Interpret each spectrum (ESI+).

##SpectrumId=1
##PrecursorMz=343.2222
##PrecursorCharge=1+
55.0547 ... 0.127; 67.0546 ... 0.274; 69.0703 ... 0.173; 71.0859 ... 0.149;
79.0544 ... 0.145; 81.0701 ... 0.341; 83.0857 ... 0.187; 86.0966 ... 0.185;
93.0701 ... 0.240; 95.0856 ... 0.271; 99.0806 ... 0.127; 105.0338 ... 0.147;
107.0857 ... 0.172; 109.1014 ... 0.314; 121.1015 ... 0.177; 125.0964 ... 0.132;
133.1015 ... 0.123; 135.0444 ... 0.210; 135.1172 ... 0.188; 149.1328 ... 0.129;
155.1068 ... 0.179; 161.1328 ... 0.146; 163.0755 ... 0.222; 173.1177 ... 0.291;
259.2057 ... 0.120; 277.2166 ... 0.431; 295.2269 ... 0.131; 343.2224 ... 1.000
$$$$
Fragments with one fitting formula: 173.1177 C9H17O3+, 161.1328 C12H17+, 155.1068 C9H15O2+, 149.1328 C11H17+, 135.1172 C10H15+, 133.1015 C10H13+, 125.0964 C8H13O+, 121.1015 C9H13+, 109.1014 C8H13+, 107.0857 C8H11+, 99.0806 C6H11O+, 95.0856 C7H11+, 93.0701 C7H9+, 86.0966 C5H12N+, 83.0857 C6H11+, 81.0701 C6H9+, 79.0544 C6H7+, 71.0859 C5H11+, 69.0703 C5H9+, 67.0546 C5H7+, 55.0547 C4H7+. Often a marker: 86.0966 (leucine or isoleucine immonium); isomers are possible. No confident formula. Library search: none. tR 5.7 min.

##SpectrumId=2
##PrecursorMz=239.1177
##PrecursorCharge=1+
57.0704 ... 0.043 (C4H9+); 60.0448 ... 0.039 (C2H6NO+); 69.0703 ... 0.040 (C5H9+); 81.0701 ... 0.052 (C6H9+);
89.0599 ... 0.182; 90.9768 ... 0.117; 91.0543 ... 0.047 (C7H7+); 95.0855 ... 0.052 (C7H11+);
96.0268 ... 0.040; 103.0391 ... 0.081; 105.0176 ... 0.036; 107.0856 ... 0.039 (C8H11+);
109.1014 ... 0.039; 121.1013 ... 0.043; 123.0807 ... 0.164 (C8H11O+); 129.0331 ... 0.048 (C9H5O+);
131.0861 ... 0.039 (C10H11+); 133.0864 ... 0.073; 139.0760 ... 0.041; 146.0605 ... 0.274 (C9H8NO+);
147.0684 ... 0.218 (C9H9NO+•); 163.0758 ... 0.050; 194.1185 ... 0.063; 198.0921 ... 0.102 (C13H12NO+);
198.2228 ... 0.054; 211.1230 ... 0.108 (C14H15N2+); 224.0955 ... 0.073 (C14H12N2O+•); 239.1179 ... 1.000 (C15H15N2O+ (precursor))
$$$$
Ion formula probably C15H15N2O+. This scan alone may not settle the call. Confidence 0.67. tR 5.4 min.

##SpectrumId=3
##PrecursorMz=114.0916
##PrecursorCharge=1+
55.0548 ... 0.093 (C4H7+); 56.0500 ... 0.018; 58.0656 ... 0.055 (C3H8N+); 59.0608 ... 0.018;
68.0499 ... 0.031 (C4H6N+); 69.0702 ... 0.074 (C5H9+); 70.0655 ... 0.323 (C4H8N+); 71.0294 ... 0.328;
71.0688 ... 0.022; 72.0282 ... 0.051; 72.0811 ... 0.679 (C4H10N+); 72.9375 ... 0.022;
73.0765 ... 0.022; 74.0968 ... 0.034; 79.0545 ... 0.058 (C6H7+); 80.0346 ... 0.067;
83.0606 ... 0.020; 83.0857 ... 0.016; 85.0760 ... 0.018; 86.0602 ... 0.037 (C4H8NO+);
86.0713 ... 0.024; 86.0840 ... 0.030; 96.0809 ... 0.254 (C6H10N+); 97.0650 ... 0.051 (C6H9O+);
98.0966 ... 0.106; 104.0816 ... 0.017; 114.0916 ... 1.000 (C6H12NO+ (precursor))
$$$$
C6H12NO+; most likely C6H11NO as [M+H]+. No structure assigned. Confidence 0.87. tR 5.7 min.
Candidates for C6H11NO [M+H]+, with the chance of each: 0.08 3-iminohexan-2-one, CCCC(=N)C(C)=O; 0.05 2-Acetylpyrrolidine, CC(=O)C1CCCN1; 0.03 5-iminohexan-2-one, CC(=N)CCC(C)=O; 0.84 not listed

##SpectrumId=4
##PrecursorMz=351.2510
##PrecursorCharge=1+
57.0705 ... 0.010 (C4H9+); 64.9883 ... 0.008; 69.0702 ... 0.023 (C5H9+); 71.0858 ... 0.012 (C5H11+);
72.0505 ... 0.009; 81.0701 ... 0.020 (C6H9+); 83.0858 ... 0.010 (C6H11+); 89.0598 ... 0.012;
91.8881 ... 0.010; 95.0857 ... 0.025 (C7H11+); 97.0651 ... 0.010 (C6H9O+); 101.9841 ... 0.010;
109.1014 ... 0.012 (C8H13+); 121.1016 ... 0.013 (C9H13+); 123.0807 ... 0.013 (C8H11O+); 127.1316 ... 0.011;
132.0720 ... 0.009; 133.1017 ... 0.018 (C10H13+); 165.1270 ... 0.017 (C11H17O+); 191.9095 ... 0.011;
293.8988 ... 0.011; 303.2317 ... 0.013; 317.2480 ... 0.029; 321.2422 ... 0.012;
335.2590 ... 0.020; 351.2510 ... 1.000 (C19H36NaO4+ (precursor))
$$$$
Ion formula probably C19H36NaO4+. Another ion of the same compound would help confirm this. Confidence 0.76. tR 5.7 min.

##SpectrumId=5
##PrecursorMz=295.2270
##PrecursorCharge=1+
55.0184 ... 0.151 (C3H3O+); 55.0548 ... 0.132 (C4H7+); 57.0704 ... 0.247 (C4H9+); 67.0546 ... 0.287 (C5H7+);
69.0703 ... 0.136 (C5H9+); 80.9481 ... 0.128; 81.0701 ... 0.375 (C6H9+); 83.0858 ... 0.146 (C6H11+);
90.9767 ... 1.000; 93.0701 ... 0.169 (C7H9+); 95.0857 ... 0.356 (C7H11+); 107.0858 ... 0.148 (C8H11+);
109.1014 ... 0.206 (C8H13+); 111.0807 ... 0.412 (C7H11O+); 119.0859 ... 0.160 (C9H11+); 121.1014 ... 0.268 (C9H13+);
133.1017 ... 0.181 (C10H13+); 135.1172 ... 0.160 (C10H15+); 137.0965 ... 0.141 (C9H13O+); 141.1278 ... 0.117 (C9H17O+);
149.1329 ... 0.130 (C11H17+); 158.9644 ... 0.406; 161.0964 ... 0.225 (C11H13O+); 203.1073 ... 0.273;
221.1175 ... 0.515; 222.1208 ... 0.278; 259.2061 ... 0.129 (C18H27O+); 277.2163 ... 0.408 (C18H29O2+)
$$$$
Composition C18H31O3+; not identified further. Confidence 0.99. tR 5.5 min.

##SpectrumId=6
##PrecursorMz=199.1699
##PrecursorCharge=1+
55.0548 ... 0.175 (C4H7+); 57.0704 ... 0.128 (C4H9+); 62.9822 ... 0.262; 69.0702 ... 0.214 (C5H9+);
74.0967 ... 0.334; 81.0700 ... 0.300 (C6H9+); 83.0858 ... 0.303 (C6H11+); 85.0650 ... 0.144 (C5H9O+);
90.9768 ... 0.218; 93.0700 ... 0.262 (C7H9+); 95.0857 ... 0.220 (C7H11+); 97.0650 ... 0.171 (C6H9O+);
97.1013 ... 0.218 (C7H13+); 100.0758 ... 0.115; 107.0857 ... 0.253 (C8H11+); 109.1015 ... 0.153 (C8H13+);
111.0807 ... 0.143 (C7H11O+); 121.1015 ... 0.279 (C9H13+); 123.0807 ... 0.137; 125.0030 ... 0.104;
125.0964 ... 0.141 (C8H13O+); 128.9512 ... 0.233; 131.9746 ... 0.137; 146.9618 ... 0.122;
158.1542 ... 0.115; 163.1484 ... 0.239 (C12H19+); 170.1779 ... 0.159; 172.0759 ... 1.000
$$$$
C12H23O2+; most likely C12H22O2 as [M+H]+. No structure assigned. Confidence 0.94. tR 5.5 min.

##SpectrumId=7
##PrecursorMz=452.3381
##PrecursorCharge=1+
71.0857 ... 0.072 (C5H11+); 81.0701 ... 0.081 (C6H9+); 89.0598 ... 0.200; 90.9539 ... 0.063;
93.0701 ... 0.106 (C7H9+); 95.0855 ... 0.086 (C7H11+); 105.0701 ... 0.111 (C8H9+); 107.1377 ... 0.068;
109.1014 ... 0.067 (C8H13+); 112.1283 ... 0.059; 121.1015 ... 0.083 (C9H13+); 130.0865 ... 0.061;
133.0864 ... 0.120; 135.1174 ... 0.100 (C10H15+); 147.1168 ... 0.095 (C11H15+); 149.1326 ... 0.097 (C11H17+);
175.1483 ... 0.070 (C13H19+); 195.1384 ... 0.092 (C12H19O2+); 215.1796 ... 0.142 (C16H23+); 227.1281 ... 0.118 (C12H19O4+);
240.0144 ... 0.062; 247.1698 ... 0.128 (C16H23O2+); 268.0299 ... 0.067; 321.2595 ... 0.074 (C24H33+);
339.2685 ... 0.115 (C24H35O+); 343.2221 ... 0.251; 357.2791 ... 1.000 (C24H37O2+); 358.2830 ... 0.375
$$$$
[M+NH4]+ of C26H42O5; a weak lead is CC(=O)OC1CC2CC(O)CCC2(C)C2CCC3(C)C(C(C)CCC(=O)O)CCC3C12 or something close to it. Likely class: Steroids and steroid derivatives. Confidence 0.51. tR 5.7 min.
Candidates for C26H42O5 [M+NH4]+, with the chance of each: 0.25 CC(=O)OC1CCC2(C)C(CCC3C2CC(O)C2(C)C(C(C)CCC(=O)O)CCC32)C1; 0.13 CC(=O)OC1CCC2(C)C(C1)CC(O)C1C2CCC2(C)C(C(C)CCC(=O)O)CCC12; 0.13 CC(=O)OC1CC2CC(O)CCC2(C)C2CCC3(C)C(C(C)CCC(=O)O)CCC3C12; 0.07 CC(=O)OC1CC2C(CCC3CC(O)CCC32C)C2CCC(C(C)CCC(=O)O)C12C; 0.42 not listed

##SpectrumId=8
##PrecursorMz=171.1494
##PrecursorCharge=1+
55.0549 ... 0.095 (C4H7+); 67.0547 ... 0.094 (C5H7+); 69.0704 ... 0.051 (C5H9+); 71.0496 ... 0.051 (C4H7O+);
72.0447 ... 0.312 (C3H6NO+); 72.0812 ... 0.149 (C4H10N+); 83.0858 ... 0.128 (C6H11+); 86.0967 ... 0.079 (C5H12N+);
88.9529 ... 0.164; 89.0710 ... 0.456 (C3H9N2O+); 100.1122 ... 1.000 (C6H14N+); 101.1158 ... 0.088;
107.0860 ... 0.055 (C8H11+); 109.0650 ... 0.072; 109.1016 ... 0.126 (C8H13+); 111.0808 ... 0.174 (C7H11O+);
112.0761 ... 0.054 (C6H10NO+); 113.0600 ... 0.054; 113.1078 ... 0.160 (C6H13N2+); 125.0965 ... 0.060 (C8H13O+);
128.1437 ... 0.063 (C8H18N+); 142.1469 ... 0.606; 143.1503 ... 0.061; 148.9778 ... 0.083;
149.9409 ... 0.079; 150.0148 ... 0.055; 169.1281 ... 0.052; 171.1495 ... 0.697 (C9H19N2O+ (precursor))
$$$$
C9H19N2O+; most likely C9H18N2O as [M+H]+. No structure assigned. Confidence 0.81. tR 5.5 min.

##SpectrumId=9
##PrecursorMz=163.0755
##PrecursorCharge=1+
57.0703 ... 0.029; 64.9848 ... 0.034; 69.9054 ... 0.031; 70.0815 ... 0.030;
83.0606 ... 0.063; 89.0599 ... 0.102; 100.0245 ... 0.085; 105.0337 ... 1.000 (C7H5O+);
106.0370 ... 0.090; 107.0607 ... 0.053; 107.0856 ... 0.036; 109.1240 ... 0.033;
113.9641 ... 0.055; 114.9671 ... 0.038; 116.0532 ... 0.044; 117.0568 ... 0.039;
123.0554 ... 0.043; 123.0808 ... 0.035; 127.1247 ... 0.032; 153.9837 ... 0.036;
163.0756 ... 0.260 (C10H11O2+ (precursor))
$$$$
C10H11O2+; most likely C10H10O2 as [M+H]+. No structure assigned. Confidence 0.89. tR 5.6 min.
Candidates for C10H10O2 [M+H]+, with the chance of each: 0.10 1-hexa-1,3,5-triynoxybutan-2-ol, C#CC#CC#COCC(O)CC; 0.10 Allyl benzoate, C=CCOC(=O)c1ccccc1; 0.10 3-methyl-2,4-benzodioxepine, CC1OC=c2ccccc2=CO1; 0.70 not listed

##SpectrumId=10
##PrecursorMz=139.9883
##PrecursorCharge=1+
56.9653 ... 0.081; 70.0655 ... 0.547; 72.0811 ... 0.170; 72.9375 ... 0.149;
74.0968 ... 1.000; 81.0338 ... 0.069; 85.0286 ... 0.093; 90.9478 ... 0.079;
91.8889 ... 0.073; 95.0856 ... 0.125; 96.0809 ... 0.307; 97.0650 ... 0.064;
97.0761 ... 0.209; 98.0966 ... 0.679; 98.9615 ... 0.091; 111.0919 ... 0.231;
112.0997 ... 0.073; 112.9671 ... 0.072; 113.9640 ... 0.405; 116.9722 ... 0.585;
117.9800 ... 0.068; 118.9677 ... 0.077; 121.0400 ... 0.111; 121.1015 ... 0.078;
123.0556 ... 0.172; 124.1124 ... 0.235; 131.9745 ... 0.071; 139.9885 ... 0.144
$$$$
Reads as inorganic or metal-containing ion. This scan alone may not settle the call. Confidence 0.78. tR 5.7 min.

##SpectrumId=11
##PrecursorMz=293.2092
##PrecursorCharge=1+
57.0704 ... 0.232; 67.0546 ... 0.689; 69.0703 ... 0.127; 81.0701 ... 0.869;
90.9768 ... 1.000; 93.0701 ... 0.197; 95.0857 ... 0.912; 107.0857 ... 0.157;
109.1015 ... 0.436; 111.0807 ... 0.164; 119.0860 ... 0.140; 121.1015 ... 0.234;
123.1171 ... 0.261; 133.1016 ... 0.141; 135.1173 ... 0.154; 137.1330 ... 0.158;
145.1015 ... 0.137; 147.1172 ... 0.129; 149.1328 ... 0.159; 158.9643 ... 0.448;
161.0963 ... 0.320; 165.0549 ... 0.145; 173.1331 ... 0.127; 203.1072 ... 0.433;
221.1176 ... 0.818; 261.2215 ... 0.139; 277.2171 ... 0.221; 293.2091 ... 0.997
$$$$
Fragments with one fitting formula: 137.1330 C10H17+, 123.1171 C9H15+, 111.0807 C7H11O+, 109.1015 C8H13+, 95.0857 C7H11+, 93.0701 C7H9+, 81.0701 C6H9+, 69.0703 C5H9+, 67.0546 C5H7+, 57.0704 C4H9+. No confident formula. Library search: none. tR 5.5 min.

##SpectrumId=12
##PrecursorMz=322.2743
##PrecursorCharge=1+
55.0548 ... 0.028; 57.0704 ... 0.024; 62.0605 ... 1.000 (C2H8NO+); 67.0546 ... 0.080 (C5H7+);
69.0703 ... 0.077 (C5H9+); 79.0545 ... 0.046 (C6H7+); 81.0701 ... 0.109 (C6H9+); 83.0858 ... 0.055 (C6H11+);
93.0700 ... 0.072 (C7H9+); 95.0856 ... 0.109 (C7H11+); 97.1013 ... 0.039; 107.0857 ... 0.061 (C8H11+);
109.1014 ... 0.057 (C8H13+); 111.1172 ... 0.026; 119.0858 ... 0.023; 121.1015 ... 0.061 (C9H13+);
123.1173 ... 0.028; 133.1016 ... 0.043 (C10H13+); 135.1172 ... 0.046 (C10H15+); 147.1171 ... 0.028;
149.1327 ... 0.030; 161.1327 ... 0.025; 163.1483 ... 0.025; 245.2269 ... 0.023;
261.2219 ... 0.023; 263.2377 ... 0.026; 322.2745 ... 0.050 (C20H36NO2+ (precursor))
$$$$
A weak lead: NAE 18:3, C20H35NO2, [M+H]+. Confidence 0.97. tR 5.6 min.

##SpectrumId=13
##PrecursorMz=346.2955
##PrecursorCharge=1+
67.0546 ... 0.330 (C5H7+); 69.0703 ... 0.198 (C5H9+); 71.0859 ... 0.225 (C5H11+); 81.0701 ... 0.724 (C6H9+);
83.0858 ... 0.121 (C6H11+); 85.1013 ... 0.194 (C6H13+); 93.0699 ... 0.129 (C7H9+); 95.0856 ... 0.637 (C7H11+);
97.1013 ... 0.129 (C7H13+); 99.0807 ... 0.133 (C6H11O+); 107.0857 ... 0.167 (C8H11+); 109.1015 ... 0.419 (C8H13+);
113.0964 ... 0.171 (C7H13O+); 121.1014 ... 0.201 (C9H13+); 123.1172 ... 0.224 (C9H15+); 133.1017 ... 0.126 (C10H13+);
135.1171 ... 0.140 (C10H15+); 137.1328 ... 0.138 (C10H17+); 139.1122 ... 0.163 (C9H15O+); 147.1173 ... 0.154 (C11H15+);
149.1327 ... 0.142 (C11H17+); 165.1275 ... 0.102 (C11H17O+); 243.2105 ... 0.151 (C18H27+); 261.2216 ... 0.297 (C18H29O+);
279.2321 ... 1.000 (C18H31O2+); 280.2354 ... 0.219; 293.2477 ... 0.229 (C19H33O2+); 311.2585 ... 0.169 (C19H35O3+)
$$$$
A weak lead: FA 19:1;O2, C19H36O4, [M+NH4]+. Confidence 0.68. tR 5.6 min.

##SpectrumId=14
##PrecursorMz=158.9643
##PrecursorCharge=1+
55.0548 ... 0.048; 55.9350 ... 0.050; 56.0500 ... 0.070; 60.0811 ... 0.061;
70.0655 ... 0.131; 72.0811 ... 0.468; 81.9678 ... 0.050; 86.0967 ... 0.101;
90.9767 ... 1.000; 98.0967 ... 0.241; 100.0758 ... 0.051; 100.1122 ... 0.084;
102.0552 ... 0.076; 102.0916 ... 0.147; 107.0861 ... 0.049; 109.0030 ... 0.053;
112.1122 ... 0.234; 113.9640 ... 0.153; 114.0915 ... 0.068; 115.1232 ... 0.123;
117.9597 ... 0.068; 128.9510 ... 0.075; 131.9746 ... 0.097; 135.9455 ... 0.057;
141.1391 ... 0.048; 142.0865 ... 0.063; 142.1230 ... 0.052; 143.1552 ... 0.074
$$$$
No confident formula. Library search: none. tR 5.7 min.

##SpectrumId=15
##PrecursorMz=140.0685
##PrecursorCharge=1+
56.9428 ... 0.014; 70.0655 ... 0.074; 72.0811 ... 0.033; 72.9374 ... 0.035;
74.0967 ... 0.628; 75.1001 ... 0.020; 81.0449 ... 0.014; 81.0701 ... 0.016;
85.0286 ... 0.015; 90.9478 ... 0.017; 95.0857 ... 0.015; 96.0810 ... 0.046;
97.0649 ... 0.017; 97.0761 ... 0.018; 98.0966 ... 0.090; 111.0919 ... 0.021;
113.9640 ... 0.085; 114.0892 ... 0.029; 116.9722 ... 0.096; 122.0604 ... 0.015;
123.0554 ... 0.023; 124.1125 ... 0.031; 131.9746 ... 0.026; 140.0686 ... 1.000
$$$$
Ion formula probably C5H11NNaO2+. This spectrum alone may not be enough to confirm it. tR 5.7 min.

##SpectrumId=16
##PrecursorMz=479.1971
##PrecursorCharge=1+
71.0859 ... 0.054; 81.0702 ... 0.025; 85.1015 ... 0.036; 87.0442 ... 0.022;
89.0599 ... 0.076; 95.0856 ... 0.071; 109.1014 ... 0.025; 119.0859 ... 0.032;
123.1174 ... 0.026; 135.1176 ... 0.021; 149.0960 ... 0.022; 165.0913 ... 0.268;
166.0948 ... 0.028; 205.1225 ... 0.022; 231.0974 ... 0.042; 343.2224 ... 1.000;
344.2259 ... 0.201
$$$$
Fragments with one fitting formula: 95.0856 C7H11+, 89.0599 C4H9O2+, 71.0859 C5H11+. No confident formula. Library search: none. tR 5.6 min.

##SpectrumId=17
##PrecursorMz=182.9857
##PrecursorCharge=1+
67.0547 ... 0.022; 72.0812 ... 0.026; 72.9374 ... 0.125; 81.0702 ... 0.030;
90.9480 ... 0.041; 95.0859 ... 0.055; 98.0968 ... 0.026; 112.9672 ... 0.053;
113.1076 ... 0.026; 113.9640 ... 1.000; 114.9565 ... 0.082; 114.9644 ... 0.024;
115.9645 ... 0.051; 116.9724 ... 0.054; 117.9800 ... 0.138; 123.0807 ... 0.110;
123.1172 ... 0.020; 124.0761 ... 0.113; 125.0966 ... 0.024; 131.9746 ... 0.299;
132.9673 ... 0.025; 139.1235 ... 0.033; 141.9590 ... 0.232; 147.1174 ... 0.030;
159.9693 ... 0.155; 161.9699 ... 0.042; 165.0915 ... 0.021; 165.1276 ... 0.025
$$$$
Reads as inorganic or metal-containing ion. Confidence 0.80. tR 5.6 min.

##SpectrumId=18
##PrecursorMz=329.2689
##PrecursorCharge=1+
57.0704 ... 0.129 (C4H9+); 67.0546 ... 0.618 (C5H7+); 69.0702 ... 0.277 (C5H9+); 71.0859 ... 0.392 (C5H11+);
76.0396 ... 0.133; 81.0701 ... 0.988 (C6H9+); 83.0857 ... 0.212 (C6H11+); 85.1014 ... 0.383 (C6H13+);
93.0700 ... 0.219 (C7H9+); 95.0856 ... 1.000 (C7H11+); 97.1013 ... 0.201 (C7H13+); 99.0806 ... 0.272 (C6H11O+);
107.0857 ... 0.204 (C8H11+); 109.1014 ... 0.446 (C8H13+); 113.0963 ... 0.304 (C7H13O+); 121.1015 ... 0.292 (C9H13+);
123.1171 ... 0.246 (C9H15+); 133.1015 ... 0.210 (C10H13+); 135.1172 ... 0.247 (C10H15+); 137.1330 ... 0.205 (C10H17+);
139.1122 ... 0.138 (C9H15O+); 147.1172 ... 0.261 (C11H15+); 149.1327 ... 0.230 (C11H17+); 243.2110 ... 0.183 (C18H27+);
261.2216 ... 0.182 (C18H29O+); 279.2321 ... 0.616 (C18H31O2+); 280.2358 ... 0.131; 293.2480 ... 0.124 (C19H33O2+)
$$$$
C19H37O4+; most likely C19H36O4 as [M+H]+. No structure assigned. Confidence 0.84. tR 5.5 min.

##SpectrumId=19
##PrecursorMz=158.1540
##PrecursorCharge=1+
55.9349 ... 0.052; 57.0704 ... 0.053 (C4H9+); 64.9778 ... 0.053; 70.0655 ... 0.106 (C4H8N+);
72.0811 ... 0.450 (C4H10N+); 72.9374 ... 0.047; 81.0702 ... 0.043 (C6H9+); 86.0841 ... 0.050;
86.0966 ... 0.189 (C5H12N+); 90.9767 ... 1.000; 95.0857 ... 0.059 (C7H11+); 97.0647 ... 0.056;
98.0965 ... 0.281 (C6H12N+); 102.0550 ... 0.071; 102.0914 ... 0.273 (C5H12NO+); 106.9922 ... 0.075;
112.0760 ... 0.079; 112.1123 ... 0.141 (C7H14N+); 113.9638 ... 0.053; 114.0917 ... 0.162 (C6H12NO+);
115.1233 ... 0.085; 118.0865 ... 0.040; 125.0031 ... 0.089; 128.9512 ... 0.072;
131.9747 ... 0.077; 141.1393 ... 0.066; 142.1233 ... 0.083 (C8H16NO+); 158.1541 ... 0.804 (C9H20NO+ (precursor))
$$$$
C9H20NO+; most likely C9H19NO as [M+H]+. No structure assigned. Confidence 0.86. tR 5.5 min.
Candidates for C9H19NO [M+H]+, with the chance of each: 0.11 N-(2-methylpropyl)pentanamide, CCCCC(=O)NCC(C)C; 0.08 3-methyl-N-(2-methylpropyl)butanamide, CC(C)CNC(=O)CC(C)C; 0.04 N,N-dibutylformamide, CCCCN(C=O)CCCC; 0.77 not listed

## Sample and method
Species: Homo sapiens
Mass spectrometer: Q Exactive
Preparation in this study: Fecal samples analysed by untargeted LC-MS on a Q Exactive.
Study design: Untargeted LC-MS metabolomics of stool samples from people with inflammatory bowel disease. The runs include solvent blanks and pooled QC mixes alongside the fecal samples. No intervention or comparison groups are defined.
Clinical group: inflammatory bowel disease
Material: feces
Dataset: IBD Stool Samples Metabolomics
